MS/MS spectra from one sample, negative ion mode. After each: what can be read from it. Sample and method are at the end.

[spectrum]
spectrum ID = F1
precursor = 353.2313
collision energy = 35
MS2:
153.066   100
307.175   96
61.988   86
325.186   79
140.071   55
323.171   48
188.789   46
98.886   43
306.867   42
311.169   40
Composition C20H33O5-; not identified further. A better scan would help confirm this. Some main peaks are unassigned, so the spectrum may be mixed. The spectrum may be mixed. Eluted at 1.7 min.

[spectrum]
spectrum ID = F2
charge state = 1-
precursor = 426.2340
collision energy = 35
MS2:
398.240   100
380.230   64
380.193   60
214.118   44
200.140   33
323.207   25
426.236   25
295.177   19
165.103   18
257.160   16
Losses from the precursor: CO to 398.240, CH2O2 to 380.230, C2H6O to 380.193. Eluted at 1.7 min.

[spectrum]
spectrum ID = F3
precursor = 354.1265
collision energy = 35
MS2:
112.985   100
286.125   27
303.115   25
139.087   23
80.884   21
Formula candidates: C16H21FN3O3S- (score 0.21, explains 85%). Eluted at 1.7 min.

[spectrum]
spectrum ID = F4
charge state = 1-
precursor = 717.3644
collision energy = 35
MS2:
671.364   100 "C32H56NaO13- (loss of CH2O2)"
567.318   80
649.384   61 "C32H57O13- (loss of CHNaO2)"
479.252   53 "C22H39O11-"
169.124   52 "C10H17O2-"
361.237   41
505.280   36
311.169   27 "C13H27O8-"
143.035   26 "C6H7O4-"
493.278   26 "C25H42NaO8-"
C33H58NaO15-; most likely C32H58O13 as [M-H+HCOONa]-. No structure assigned. This ion alone may not settle the call. Estimated probability 0.85. Eluted at 1.8 min.

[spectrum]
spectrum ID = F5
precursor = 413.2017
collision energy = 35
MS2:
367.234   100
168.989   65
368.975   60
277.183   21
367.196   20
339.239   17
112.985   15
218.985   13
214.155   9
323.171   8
Unknown. The spectrum may be mixed. Eluted at 1.8 min.

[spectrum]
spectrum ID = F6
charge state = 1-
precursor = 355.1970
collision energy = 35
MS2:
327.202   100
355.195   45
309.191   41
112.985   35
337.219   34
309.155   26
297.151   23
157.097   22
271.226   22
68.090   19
Losses from the precursor: CO to 327.202, CH2O2 to 309.191, C2H6O to 309.155. Eluted at 1.8 min.

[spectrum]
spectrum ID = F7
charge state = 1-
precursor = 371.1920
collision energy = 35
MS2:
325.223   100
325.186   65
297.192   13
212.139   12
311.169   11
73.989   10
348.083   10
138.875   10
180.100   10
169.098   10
Losses from the precursor: CH2O2 to 325.186, C2H4O2 to 311.169, C2H2O3 to 297.192. Eluted at 1.8 min.

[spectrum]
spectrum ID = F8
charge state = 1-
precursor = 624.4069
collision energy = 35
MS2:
580.381   100 "C28H50N7O6- (loss of C2H4O)"
325.183   68
311.167   39 "C9H23N6O6-"
578.366   19 "C28H48N7O6- (loss of C2H6O)"
312.170   10
291.198   9
292.202   8 "C16H26N3O2-"
129.103   7 "C6H13N2O-"
243.182   7 "C11H23N4O2-"
277.183   6
C30H54N7O7-; most likely C30H55N7O7 as [M-H]-. No structure assigned. This ion alone may not settle the call. Estimated probability 0.86. Eluted at 1.8 min.

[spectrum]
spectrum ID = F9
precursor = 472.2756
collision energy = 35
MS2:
426.307   100
426.271   80 "C20H36N5O5- (loss of CH2O2)"
256.202   29 "C13H26N3O2-"
369.285   19 "C19H37N4O3-"
394.209   13 "C18H28N5O5- (loss of C3H10O2)"
341.255   13 "C17H33N4O3-"
426.237   9 "C19H32N5O6- (loss of C2H6O)"
112.985   8
200.139   8 "C9H18N3O2-"
396.260   8 "C19H34N5O4- (loss of C2H4O3)"
Tentative composition C21H38N5O7-. A better scan would help confirm this. Estimated probability 0.86. The spectrum may be mixed. Eluted at 1.8 min.

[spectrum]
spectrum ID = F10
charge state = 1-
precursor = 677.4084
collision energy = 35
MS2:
479.249   100 "C22H39O11-"
169.123   87 "C10H17O2-"
677.409   82 "precursor"
205.071   52 "C8H13O6-"
197.154   49 "C12H21O2-"
507.279   40 "C24H43O11-"
131.034   31 "C5H7O4-"
143.034   31 "C6H7O4-"
311.168   26 "C13H27O8-"
163.060   20 "C6H11O5-"
Tentatively CCCCCCCCCC(CC(=O)OC(CCCCCCC)CC(=O)O)OC1OC(C)C(O)C(O)C1OC1OC(C)C(O)C(O)C1O or a related isomer (C34H62O13, [M-H]-). Likely class: Fatty Acyls. Estimated probability 0.52. Eluted at 1.8 min.
Possible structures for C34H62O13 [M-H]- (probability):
CCCCCCCCCC(CC(=O)O)OC(=O)CC(CCCCCCC)OC1OC(C)C(O)C(O)C1OC1OC(C)C(O)C(O)C1O, p=21%
CCCCCCCCCC(CC(=O)OC(CCCCCCC)CC(=O)O)OC1OC(C)C(O)C(O)C1OC1OC(C)C(O)C(O)C1O, p=5%
other, p=74%

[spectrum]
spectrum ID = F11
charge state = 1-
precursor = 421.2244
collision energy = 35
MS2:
421.225   100 "precursor"
80.965   63 "HO3S-"
375.273   56
353.198   10
357.283   8
357.261   7 "C20H37O5- (loss of O2S)"
345.191   6 "C17H29O7- (loss of C3H8S)"
277.182   5
375.166   5
339.229   5
C20H37O7S-; most likely C20H38O7S as [M-H]-. No structure assigned. Estimated probability 0.84. The spectrum may be mixed. Eluted at 1.8 min.
Possible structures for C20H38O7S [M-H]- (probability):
Docusate, CCCCC(CC)COC(=O)CC(C(=O)OCC(CC)CCCC)S(=O)(=O)O, p=26%
1,4-dioctoxy-1,4-dioxobutane-2-sulfonic acid, CCCCCCCCOC(=O)CC(C(=O)OCCCCCCCC)S(=O)(=O)O, p=10%
2,3-bis(2-ethylhexyl)-2-sulfobutanedioic acid, CCCCC(CC)CC(C(=O)O)C(CC(CC)CCCC)(C(=O)O)S(=O)(=O)O, p=8%
other, p=56%

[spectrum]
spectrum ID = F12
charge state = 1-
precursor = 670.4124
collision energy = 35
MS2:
581.384   100
580.380   10 "C28H50N7O6- (loss of C3H6O3)"
311.167   5
325.182   5
414.289   3
428.304   3
370.246   3
396.279   3
558.644   3
371.242   2
Composition C31H56N7O9-; not identified further. A better scan would help confirm this. Estimated probability 0.91. Eluted at 1.9 min.

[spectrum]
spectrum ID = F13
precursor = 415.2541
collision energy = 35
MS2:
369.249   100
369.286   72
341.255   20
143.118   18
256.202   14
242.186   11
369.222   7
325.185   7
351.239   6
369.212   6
Losses from the precursor: CH2O2 to 369.249, C2H2O3 to 341.255. Eluted at 1.9 min.

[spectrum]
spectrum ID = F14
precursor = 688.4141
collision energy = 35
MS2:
608.412   100
652.438   5 "C32H58N7O7- (loss of HCl)"
552.334   5
413.285   5
398.274   3
462.284   3
455.335   2
623.758   2
243.180   2
325.183   2
C32H59ClN7O7-; most likely C32H59N7O7 as [M+Cl]-. No structure assigned. Likely class: Carboxylic acids and derivatives. Estimated probability 0.86. Eluted at 1.9 min.

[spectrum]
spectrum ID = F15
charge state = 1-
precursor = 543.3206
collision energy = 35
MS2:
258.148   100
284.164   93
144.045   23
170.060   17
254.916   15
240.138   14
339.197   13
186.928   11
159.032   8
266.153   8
Formula candidates: C27H48N2O7P- (score 0.21, explains 71%); C34H43N2O4- (score 0.11, explains 68%). Eluted at 1.9 min.

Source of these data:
Organism: Homo sapiens
Instrument: Obitrap ID-X Tribrid
Study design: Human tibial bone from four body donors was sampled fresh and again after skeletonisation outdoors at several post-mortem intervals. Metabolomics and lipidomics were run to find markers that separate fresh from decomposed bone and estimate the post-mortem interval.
Run details: clinical group: deceased body donor; decomposition stage: Skeletonised; material: tibial bone; time: 790 days post-mortem; method: HILIC, negative ESI, metabolomics
Study: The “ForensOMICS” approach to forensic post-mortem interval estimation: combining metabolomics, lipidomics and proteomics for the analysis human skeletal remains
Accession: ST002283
